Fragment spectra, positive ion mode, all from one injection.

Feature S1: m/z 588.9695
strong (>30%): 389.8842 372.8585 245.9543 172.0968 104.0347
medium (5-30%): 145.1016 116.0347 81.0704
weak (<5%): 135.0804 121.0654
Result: Fragments with one fitting formula: 145.1016 C11H13+, 116.0347 C4H6NO3+, 104.0347 C3H6NO3+, 81.0704 C6H9+. Elutes at 9.0 min.

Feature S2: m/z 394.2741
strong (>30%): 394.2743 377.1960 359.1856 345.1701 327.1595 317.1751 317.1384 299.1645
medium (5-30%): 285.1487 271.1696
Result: No confident match or formula. Elutes at 9.7 min.

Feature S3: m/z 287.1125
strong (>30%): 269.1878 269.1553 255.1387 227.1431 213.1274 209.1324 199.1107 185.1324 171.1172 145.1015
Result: Tentative composition C13H19O7+. Elutes at 10.3 min.

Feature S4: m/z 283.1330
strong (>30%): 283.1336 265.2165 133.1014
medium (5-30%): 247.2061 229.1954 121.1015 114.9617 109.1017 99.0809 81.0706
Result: Tentative composition C18H19O3+. Elutes at 10.4 min.
Peaks: 283.1336 = C18H19O3+ precursor; 133.1014 = C10H13+; 121.1015 = C9H13+; 109.1017 = C8H13+; 99.0809 = C6H11O+; 81.0706 = C6H9+

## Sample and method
Source given for the study: environmental samples
Instrument: Q Exactive
Study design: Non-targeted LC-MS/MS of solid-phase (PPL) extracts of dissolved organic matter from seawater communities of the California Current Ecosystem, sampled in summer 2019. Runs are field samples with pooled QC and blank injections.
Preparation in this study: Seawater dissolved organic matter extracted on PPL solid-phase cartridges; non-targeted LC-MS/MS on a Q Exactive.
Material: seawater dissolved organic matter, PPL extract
Extract: PPL solid-phase extraction
Setting: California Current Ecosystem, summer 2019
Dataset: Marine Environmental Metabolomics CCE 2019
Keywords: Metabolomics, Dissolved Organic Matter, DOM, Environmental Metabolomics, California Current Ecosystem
